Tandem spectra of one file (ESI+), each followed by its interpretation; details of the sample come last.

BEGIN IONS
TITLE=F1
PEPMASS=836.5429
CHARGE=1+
67.055 440 C5H7+
71.086 387 C5H11+
76.040 582 C2H6NO2+
79.055 351 C6H7+
81.071 471 C6H9+
86.097 253 C5H12N+
91.054 435 C7H7+
93.070 273 C7H9+
95.086 492 C7H11+
105.070 271 C8H9+
184.073 999 C5H15NO4P+
327.294 283
420.342 396
421.344 450 C23H50O4P+
END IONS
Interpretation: Likely formula C46H78NO10P ([M+H]+, ion C46H79NO10P+). Estimated probability 0.88.

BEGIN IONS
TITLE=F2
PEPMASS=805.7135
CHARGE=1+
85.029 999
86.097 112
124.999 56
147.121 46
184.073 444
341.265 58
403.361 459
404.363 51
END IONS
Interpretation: Low-mass fragments fit 86.097 C5H12N+, 85.029 C4H5O2+.

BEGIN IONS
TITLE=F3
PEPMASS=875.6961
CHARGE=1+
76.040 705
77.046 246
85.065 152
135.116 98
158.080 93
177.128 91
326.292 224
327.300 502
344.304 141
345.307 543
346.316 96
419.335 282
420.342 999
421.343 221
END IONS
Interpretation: Low-mass fragments fit 135.116 C10H15+, 85.065 C5H9O+, 76.040 C2H6NO2+.

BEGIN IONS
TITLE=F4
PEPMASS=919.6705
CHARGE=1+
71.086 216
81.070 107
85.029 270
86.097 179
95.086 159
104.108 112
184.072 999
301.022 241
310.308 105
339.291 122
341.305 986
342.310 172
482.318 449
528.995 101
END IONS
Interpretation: Low-mass fragments fit 104.108 C5H14NO+, 95.086 C7H11+, 86.097 C5H12N+, 85.029 C4H5O2+, 81.070 C6H9+, 71.086 C5H11+.

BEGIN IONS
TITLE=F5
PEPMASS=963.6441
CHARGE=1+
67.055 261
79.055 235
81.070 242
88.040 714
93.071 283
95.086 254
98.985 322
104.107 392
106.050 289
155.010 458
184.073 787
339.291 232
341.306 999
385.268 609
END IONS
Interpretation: Low-mass fragments fit 106.050 C3H8NO3+, 104.107 C5H14NO+, 95.086 C7H11+, 88.040 C3H6NO2+, 81.070 C6H9+, 79.055 C6H7+, 67.055 C5H7+. Possible markers: 104.107 (choline).

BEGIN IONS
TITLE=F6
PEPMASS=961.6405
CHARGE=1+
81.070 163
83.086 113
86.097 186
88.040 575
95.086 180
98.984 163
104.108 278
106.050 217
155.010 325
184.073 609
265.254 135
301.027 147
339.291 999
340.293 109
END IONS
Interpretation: Low-mass fragments fit 106.050 C3H8NO3+, 104.108 C5H14NO+, 95.086 C7H11+, 88.040 C3H6NO2+, 86.097 C5H12N+, 83.086 C6H11+, 81.070 C6H9+. Possible markers: 104.108 (choline).

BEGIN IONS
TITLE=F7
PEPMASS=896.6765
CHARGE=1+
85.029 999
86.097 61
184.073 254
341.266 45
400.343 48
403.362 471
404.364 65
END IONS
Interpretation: Low-mass fragments fit 86.097 C5H12N+, 85.029 C4H5O2+.

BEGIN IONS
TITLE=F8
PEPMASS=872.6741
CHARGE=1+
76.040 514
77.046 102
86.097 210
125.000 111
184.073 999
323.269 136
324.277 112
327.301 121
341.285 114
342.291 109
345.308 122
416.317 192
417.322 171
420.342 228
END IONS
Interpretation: Low-mass fragments fit 86.097 C5H12N+, 76.040 C2H6NO2+.

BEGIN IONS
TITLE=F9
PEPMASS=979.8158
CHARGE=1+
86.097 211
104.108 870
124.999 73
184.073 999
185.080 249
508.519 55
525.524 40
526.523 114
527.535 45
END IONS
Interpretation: Low-mass fragments fit 104.108 C5H14NO+, 86.097 C5H12N+. Possible markers: 104.108 (choline).

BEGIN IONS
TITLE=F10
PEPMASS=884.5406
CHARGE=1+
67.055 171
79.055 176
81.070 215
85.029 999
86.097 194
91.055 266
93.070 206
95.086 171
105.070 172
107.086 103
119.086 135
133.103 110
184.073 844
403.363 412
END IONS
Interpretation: Low-mass fragments fit 119.086 C9H11+, 107.086 C8H11+, 105.070 C8H9+, 95.086 C7H11+, 93.070 C7H9+, 91.055 C7H7+, 86.097 C5H12N+, 85.029 C4H5O2+, 81.070 C6H9+, 79.055 C6H7+, 67.055 C5H7+. Possible markers: 91.055 (benzyl or tropylium).

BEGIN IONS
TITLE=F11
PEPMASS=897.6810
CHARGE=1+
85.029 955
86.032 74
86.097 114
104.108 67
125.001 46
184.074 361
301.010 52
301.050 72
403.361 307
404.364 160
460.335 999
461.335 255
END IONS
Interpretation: Low-mass fragments fit 104.108 C5H14NO+, 86.097 C5H12N+, 85.029 C4H5O2+.

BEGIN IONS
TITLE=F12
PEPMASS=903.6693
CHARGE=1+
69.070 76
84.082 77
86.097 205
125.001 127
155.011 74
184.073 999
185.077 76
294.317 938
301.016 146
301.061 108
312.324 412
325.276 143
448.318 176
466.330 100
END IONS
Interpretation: Low-mass fragments fit 86.097 C5H12N+, 69.070 C5H9+.

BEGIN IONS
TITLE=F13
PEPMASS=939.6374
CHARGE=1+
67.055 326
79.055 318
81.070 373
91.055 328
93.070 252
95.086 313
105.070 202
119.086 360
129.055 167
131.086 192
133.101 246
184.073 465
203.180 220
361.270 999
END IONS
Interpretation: Low-mass fragments fit 133.101 C10H13+, 131.086 C10H11+, 129.055 C6H9O3+, 119.086 C9H11+, 105.070 C8H9+, 95.086 C7H11+, 93.070 C7H9+, 91.055 C7H7+, 81.070 C6H9+, 79.055 C6H7+, 67.055 C5H7+. Possible markers: 91.055 (benzyl or tropylium).

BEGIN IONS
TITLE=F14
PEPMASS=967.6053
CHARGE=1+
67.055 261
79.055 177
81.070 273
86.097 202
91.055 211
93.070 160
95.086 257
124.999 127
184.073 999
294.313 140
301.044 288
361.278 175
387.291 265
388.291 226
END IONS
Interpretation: Low-mass fragments fit 95.086 C7H11+, 93.070 C7H9+, 91.055 C7H7+, 86.097 C5H12N+, 81.070 C6H9+, 79.055 C6H7+, 67.055 C5H7+. Possible markers: 91.055 (benzyl or tropylium).

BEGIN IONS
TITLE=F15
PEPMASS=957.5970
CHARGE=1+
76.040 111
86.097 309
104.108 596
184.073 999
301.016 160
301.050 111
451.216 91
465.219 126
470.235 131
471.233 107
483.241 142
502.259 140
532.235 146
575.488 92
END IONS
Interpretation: Low-mass fragments fit 104.108 C5H14NO+, 86.097 C5H12N+, 76.040 C2H6NO2+. Possible markers: 104.108 (choline).

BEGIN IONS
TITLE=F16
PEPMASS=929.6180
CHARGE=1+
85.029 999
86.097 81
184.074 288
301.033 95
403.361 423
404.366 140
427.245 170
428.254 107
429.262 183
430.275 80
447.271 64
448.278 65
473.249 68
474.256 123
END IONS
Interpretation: Low-mass fragments fit 86.097 C5H12N+, 85.029 C4H5O2+.

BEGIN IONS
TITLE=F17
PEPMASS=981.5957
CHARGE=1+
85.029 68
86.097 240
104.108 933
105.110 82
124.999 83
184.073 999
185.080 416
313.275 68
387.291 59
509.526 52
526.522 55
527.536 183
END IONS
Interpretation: Low-mass fragments fit 104.108 C5H14NO+, 86.097 C5H12N+, 85.029 C4H5O2+. Possible markers: 104.108 (choline).

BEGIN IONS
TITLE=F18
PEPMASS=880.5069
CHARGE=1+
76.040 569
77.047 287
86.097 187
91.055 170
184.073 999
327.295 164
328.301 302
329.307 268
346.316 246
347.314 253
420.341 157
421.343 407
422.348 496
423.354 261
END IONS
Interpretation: Low-mass fragments fit 86.097 C5H12N+, 76.040 C2H6NO2+.

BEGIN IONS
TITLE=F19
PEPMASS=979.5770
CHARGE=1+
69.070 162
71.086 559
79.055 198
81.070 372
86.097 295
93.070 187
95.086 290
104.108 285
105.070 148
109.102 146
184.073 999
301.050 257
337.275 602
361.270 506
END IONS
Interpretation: Low-mass fragments fit 109.102 C8H13+, 105.070 C8H9+, 104.108 C5H14NO+, 95.086 C7H11+, 93.070 C7H9+, 86.097 C5H12N+, 81.070 C6H9+, 79.055 C6H7+, 71.086 C5H11+, 69.070 C5H9+. Possible markers: 104.108 (choline).

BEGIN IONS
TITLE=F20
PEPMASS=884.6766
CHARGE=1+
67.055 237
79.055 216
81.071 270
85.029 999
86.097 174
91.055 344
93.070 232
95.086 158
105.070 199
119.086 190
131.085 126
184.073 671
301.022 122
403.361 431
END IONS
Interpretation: Low-mass fragments fit 131.085 C10H11+, 119.086 C9H11+, 105.070 C8H9+, 95.086 C7H11+, 93.070 C7H9+, 86.097 C5H12N+, 85.029 C4H5O2+, 81.071 C6H9+, 79.055 C6H7+, 67.055 C5H7+.

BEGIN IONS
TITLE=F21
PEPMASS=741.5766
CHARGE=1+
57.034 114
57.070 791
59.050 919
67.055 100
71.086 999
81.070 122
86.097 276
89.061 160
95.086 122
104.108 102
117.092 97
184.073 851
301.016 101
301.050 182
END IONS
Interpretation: Low-mass fragments fit 117.092 C6H13O2+, 104.108 C5H14NO+, 95.086 C7H11+, 86.097 C5H12N+, 81.070 C6H9+, 71.086 C5H11+, 67.055 C5H7+, 57.070 C4H9+, 57.034 C3H5O+.

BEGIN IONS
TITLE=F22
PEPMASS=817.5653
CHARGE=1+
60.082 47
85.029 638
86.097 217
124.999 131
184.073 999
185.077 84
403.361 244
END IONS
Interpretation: Low-mass fragments fit 86.097 C5H12N+, 85.029 C4H5O2+. Possible markers: 85.029 (the acylcarnitine marker).

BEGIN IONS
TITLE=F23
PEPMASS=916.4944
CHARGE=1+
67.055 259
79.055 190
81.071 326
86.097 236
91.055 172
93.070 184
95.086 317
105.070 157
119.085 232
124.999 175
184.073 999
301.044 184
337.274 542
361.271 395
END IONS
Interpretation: Low-mass fragments fit 119.085 C9H11+, 105.070 C8H9+, 95.086 C7H11+, 93.070 C7H9+, 91.055 C7H7+, 81.071 C6H9+, 79.055 C6H7+, 67.055 C5H7+. Possible markers: 91.055 (benzyl or tropylium).

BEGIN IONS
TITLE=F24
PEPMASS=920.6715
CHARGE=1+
71.086 101 C5H11+
85.029 642 C4H5O2+
86.097 420 C5H12N+
95.086 165 C7H11+
104.108 167 C5H14NO+
109.102 94 C8H13+
124.999 95 C2H6O4P+
146.981 349
184.073 999 C5H15NO4P+
301.044 325
313.269 212
341.306 258 C21H41O3+
400.343 111 C23H46NO4+
459.244 117
END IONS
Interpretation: Likely the lipid PS O-47:6 (C53H94NO9P, [M+H]+). Estimated probability 0.77.

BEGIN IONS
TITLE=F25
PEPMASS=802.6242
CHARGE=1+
57.034 72 C3H5O+
57.071 720 C4H9+
59.050 680 C3H7O+
69.070 53 C5H9+
71.086 999 C5H11+
83.086 41 C6H11+
86.097 81 C5H12N+
89.060 63 C4H9O2+
97.101 45 C7H13+
113.132 40 C8H17+
117.092 117 C6H13O2+
184.073 299 C9H12O4+•
END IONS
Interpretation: Ion formula probably C41H88NO13+. Estimated probability 0.51.

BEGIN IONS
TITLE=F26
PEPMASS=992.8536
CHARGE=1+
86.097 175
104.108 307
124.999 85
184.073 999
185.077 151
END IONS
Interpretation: Low-mass fragments fit 104.108 C5H14NO+, 86.097 C5H12N+. Possible markers: 104.108 (choline).

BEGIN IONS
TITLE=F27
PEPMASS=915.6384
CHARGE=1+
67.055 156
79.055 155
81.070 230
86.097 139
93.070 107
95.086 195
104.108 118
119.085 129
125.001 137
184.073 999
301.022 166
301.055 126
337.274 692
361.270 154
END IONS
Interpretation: Low-mass fragments fit 104.108 C5H14NO+, 95.086 C7H11+, 93.070 C7H9+, 86.097 C5H12N+, 81.070 C6H9+, 79.055 C6H7+, 67.055 C5H7+.

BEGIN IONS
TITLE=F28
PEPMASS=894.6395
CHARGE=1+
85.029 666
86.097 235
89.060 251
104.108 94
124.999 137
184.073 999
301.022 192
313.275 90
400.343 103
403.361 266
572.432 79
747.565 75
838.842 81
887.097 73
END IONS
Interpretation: Low-mass fragments fit 104.108 C5H14NO+, 89.060 C4H9O2+, 86.097 C5H12N+, 85.029 C4H5O2+. Possible markers: 89.060 (polyethylene glycol unit).

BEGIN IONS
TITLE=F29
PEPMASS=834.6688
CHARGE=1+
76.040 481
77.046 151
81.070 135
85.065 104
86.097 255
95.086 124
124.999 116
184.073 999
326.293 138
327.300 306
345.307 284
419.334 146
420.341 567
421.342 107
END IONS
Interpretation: Low-mass fragments fit 95.086 C7H11+, 86.097 C5H12N+, 85.065 C5H9O+, 81.070 C6H9+, 76.040 C2H6NO2+.

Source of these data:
Source given for the study: Rattus norvegicus
Mass spectrometer: Thermo Q Exactive HF-X Orbitrap
Preparation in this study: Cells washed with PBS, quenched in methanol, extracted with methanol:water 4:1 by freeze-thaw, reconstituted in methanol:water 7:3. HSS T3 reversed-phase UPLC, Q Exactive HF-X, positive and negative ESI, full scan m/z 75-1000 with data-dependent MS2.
This injection: method: positive ion mode, reversed phase HSS T3; material: Rat H9C2 cell line; chromatography: Reversed phase; ACQUITY UPLC HSS T3 (100 x 2.1mm,1.8um)
Dataset: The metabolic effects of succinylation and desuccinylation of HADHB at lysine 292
